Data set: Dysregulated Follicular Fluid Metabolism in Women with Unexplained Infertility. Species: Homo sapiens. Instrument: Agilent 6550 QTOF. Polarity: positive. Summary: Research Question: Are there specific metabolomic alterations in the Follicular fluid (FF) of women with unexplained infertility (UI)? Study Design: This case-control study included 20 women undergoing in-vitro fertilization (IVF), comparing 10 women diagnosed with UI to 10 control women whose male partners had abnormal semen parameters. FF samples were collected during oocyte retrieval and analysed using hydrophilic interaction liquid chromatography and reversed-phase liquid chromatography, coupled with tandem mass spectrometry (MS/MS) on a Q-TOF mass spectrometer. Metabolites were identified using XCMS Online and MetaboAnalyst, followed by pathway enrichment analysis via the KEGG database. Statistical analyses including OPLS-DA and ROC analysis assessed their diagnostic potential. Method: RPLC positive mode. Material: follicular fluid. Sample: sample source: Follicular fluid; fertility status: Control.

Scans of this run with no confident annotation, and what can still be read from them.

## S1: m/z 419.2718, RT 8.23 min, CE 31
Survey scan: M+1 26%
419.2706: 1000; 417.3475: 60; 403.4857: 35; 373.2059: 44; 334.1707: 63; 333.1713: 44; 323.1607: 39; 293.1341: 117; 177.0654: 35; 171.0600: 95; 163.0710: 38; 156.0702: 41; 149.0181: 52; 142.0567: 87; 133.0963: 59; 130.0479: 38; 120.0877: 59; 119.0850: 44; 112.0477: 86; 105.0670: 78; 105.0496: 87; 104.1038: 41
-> Fragments with one fitting formula: 130.0479 C5H8NO3+, 119.0850 C9H11+.

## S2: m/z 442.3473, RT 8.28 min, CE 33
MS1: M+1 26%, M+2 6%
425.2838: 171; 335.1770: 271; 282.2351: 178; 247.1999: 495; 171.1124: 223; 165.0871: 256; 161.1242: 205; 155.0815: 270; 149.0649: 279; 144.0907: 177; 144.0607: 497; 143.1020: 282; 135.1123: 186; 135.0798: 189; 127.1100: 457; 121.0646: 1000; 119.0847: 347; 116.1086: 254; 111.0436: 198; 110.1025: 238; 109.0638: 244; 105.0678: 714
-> Fragments with one fitting formula: 135.0798 C9H11O+, 121.0646 C8H9O+, 119.0847 C9H11+, 111.0436 C6H7O2+.

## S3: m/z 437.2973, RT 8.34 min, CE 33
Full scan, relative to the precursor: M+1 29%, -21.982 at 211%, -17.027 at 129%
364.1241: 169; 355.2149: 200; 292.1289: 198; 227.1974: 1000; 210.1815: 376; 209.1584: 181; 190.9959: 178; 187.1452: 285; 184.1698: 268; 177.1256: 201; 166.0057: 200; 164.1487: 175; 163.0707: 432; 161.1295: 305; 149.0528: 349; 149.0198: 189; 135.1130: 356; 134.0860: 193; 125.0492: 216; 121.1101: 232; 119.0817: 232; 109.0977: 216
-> Ion formula probably C27H42NaO3+. Another ion of the same compound would help confirm this. Much of the strong signal is not assigned to this ion.
